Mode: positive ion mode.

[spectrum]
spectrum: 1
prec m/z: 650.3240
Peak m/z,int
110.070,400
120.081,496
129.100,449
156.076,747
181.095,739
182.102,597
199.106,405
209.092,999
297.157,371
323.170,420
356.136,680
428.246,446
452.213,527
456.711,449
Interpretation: Low-mass fragments fit 156.076 C6H10N3O2+, 120.081 C8H10N+. Often a marker: 120.081 (phenylalanine immonium); isomers are possible. Elutes at 230 s.

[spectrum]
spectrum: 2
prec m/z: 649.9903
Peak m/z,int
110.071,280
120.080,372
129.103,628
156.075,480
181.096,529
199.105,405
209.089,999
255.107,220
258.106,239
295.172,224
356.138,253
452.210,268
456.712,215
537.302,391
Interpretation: Low-mass fragments fit 110.071 C5H8N3+. Often a marker: 110.071 (histidine immonium); isomers are possible. Elutes at 231 s.

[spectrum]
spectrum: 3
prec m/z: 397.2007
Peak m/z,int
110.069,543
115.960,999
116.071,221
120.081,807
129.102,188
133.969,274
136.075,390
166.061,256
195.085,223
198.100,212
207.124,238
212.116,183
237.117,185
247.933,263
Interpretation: Low-mass fragments fit 129.102 C6H13N2O+, 120.081 C8H10N+, 116.071 C5H10NO2+. Often a marker: 120.081 (phenylalanine immonium); isomers are possible. Elutes at 245 s.

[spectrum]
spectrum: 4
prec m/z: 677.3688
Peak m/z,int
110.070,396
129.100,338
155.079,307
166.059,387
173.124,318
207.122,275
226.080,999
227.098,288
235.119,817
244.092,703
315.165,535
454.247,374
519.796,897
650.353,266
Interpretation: Not annotated. Elutes at 249 s.

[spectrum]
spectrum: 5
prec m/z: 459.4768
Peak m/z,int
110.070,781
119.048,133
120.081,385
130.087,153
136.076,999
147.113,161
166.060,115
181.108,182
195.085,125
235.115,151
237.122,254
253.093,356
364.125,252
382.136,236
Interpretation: Low-mass fragments fit 147.113 C6H15N2O2+, 136.076 C8H10NO+, 130.087 C6H12NO2+, 120.081 C8H10N+. Often a marker: 136.076 (tyrosine immonium), 120.081 (phenylalanine immonium); isomers are possible. Elutes at 250 s.

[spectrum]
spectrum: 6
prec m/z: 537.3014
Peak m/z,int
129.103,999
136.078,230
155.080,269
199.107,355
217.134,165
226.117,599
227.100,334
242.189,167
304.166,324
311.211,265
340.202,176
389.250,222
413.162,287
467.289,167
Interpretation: Tentative composition C25H41N6O7+. Elutes at 255 s.
Peaks: 389.250: C16H33N6O5+; 340.202: C20H26N3O2+; 311.211: C20H27N2O+; 304.166: C16H22N3O3+; 217.134: C13H17N2O+; 199.107: C9H15N2O3+; 155.080: C5H9N5O+•; 129.103: C6H13N2O+

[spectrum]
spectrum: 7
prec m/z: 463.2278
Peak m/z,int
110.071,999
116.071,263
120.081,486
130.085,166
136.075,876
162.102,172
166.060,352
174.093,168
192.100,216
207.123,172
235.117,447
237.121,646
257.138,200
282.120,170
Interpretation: Low-mass fragments fit 162.102 C9H12N3+, 136.075 C8H10NO+, 120.081 C8H10N+, 116.071 C5H10NO2+, 110.071 C5H8N3+. Often a marker: 136.075 (tyrosine immonium), 120.081 (phenylalanine immonium), 110.071 (histidine immonium); isomers are possible. Tentative formulas, best first: C21H31N6O6+ (score 0.47, explains 89%). Elutes at 258 s.

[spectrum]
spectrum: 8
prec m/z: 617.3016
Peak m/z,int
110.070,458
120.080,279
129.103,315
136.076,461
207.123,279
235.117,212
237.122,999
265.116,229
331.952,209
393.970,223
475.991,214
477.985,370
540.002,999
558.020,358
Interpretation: Low-mass fragments fit 136.076 C8H10NO+. Often a marker: 136.076 (tyrosine immonium); isomers are possible. Elutes at 259 s.

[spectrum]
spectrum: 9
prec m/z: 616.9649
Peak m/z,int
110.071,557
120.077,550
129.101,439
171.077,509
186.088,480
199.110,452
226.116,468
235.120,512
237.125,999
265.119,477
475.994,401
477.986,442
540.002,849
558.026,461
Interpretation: Low-mass fragments fit 110.071 C5H8N3+. Often a marker: 110.071 (histidine immonium); isomers are possible. Elutes at 260 s.

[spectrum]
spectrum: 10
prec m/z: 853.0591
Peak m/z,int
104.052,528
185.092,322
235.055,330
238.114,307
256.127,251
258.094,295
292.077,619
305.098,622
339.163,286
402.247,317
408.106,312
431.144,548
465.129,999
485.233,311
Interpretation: No confident match or formula. Elutes at 264 s.

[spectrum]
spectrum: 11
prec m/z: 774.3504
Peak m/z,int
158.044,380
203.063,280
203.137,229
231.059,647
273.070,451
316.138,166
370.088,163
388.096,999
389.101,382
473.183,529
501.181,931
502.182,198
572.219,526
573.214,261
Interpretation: Tentative composition C32H52N7O15+. Elutes at 267 s.
Peaks: 573.214: C22H33N6O12+; 572.219: C23H34N5O12+; 473.183: C14H29N6O12+; 316.138: C14H22NO7+; 158.044: C6H8NO4+

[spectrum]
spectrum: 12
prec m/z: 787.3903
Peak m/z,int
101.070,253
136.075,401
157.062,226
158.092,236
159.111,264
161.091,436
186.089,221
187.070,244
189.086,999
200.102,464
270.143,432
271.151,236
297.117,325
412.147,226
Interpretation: Low-mass fragments fit 158.092 C6H12N3O2+, 101.070 C4H9N2O+. Elutes at 268 s.

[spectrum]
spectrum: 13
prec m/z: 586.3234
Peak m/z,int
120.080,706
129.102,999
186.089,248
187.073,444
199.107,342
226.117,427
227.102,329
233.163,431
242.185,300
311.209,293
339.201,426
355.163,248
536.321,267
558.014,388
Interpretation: Low-mass fragments fit 120.080 C8H10N+. Often a marker: 120.080 (phenylalanine immonium); isomers are possible. Elutes at 271 s.

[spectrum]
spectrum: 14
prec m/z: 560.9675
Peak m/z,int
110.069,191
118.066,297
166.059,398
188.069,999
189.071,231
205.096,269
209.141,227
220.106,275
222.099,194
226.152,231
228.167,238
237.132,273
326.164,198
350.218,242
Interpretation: No annotation. Elutes at 277 s.

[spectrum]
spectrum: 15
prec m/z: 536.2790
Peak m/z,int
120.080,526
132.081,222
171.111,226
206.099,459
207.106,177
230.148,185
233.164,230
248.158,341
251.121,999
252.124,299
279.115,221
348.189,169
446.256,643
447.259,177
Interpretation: Low-mass fragments fit 132.081 C9H10N+, 120.080 C8H10N+. Often a marker: 120.080 (phenylalanine immonium); isomers are possible. Elutes at 281 s.

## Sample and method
Source: Homo sapiens
MS platform: maXis
Material: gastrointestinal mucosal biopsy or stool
Method: aqueous extract, maXis
Data set: Human dataset
MassIVE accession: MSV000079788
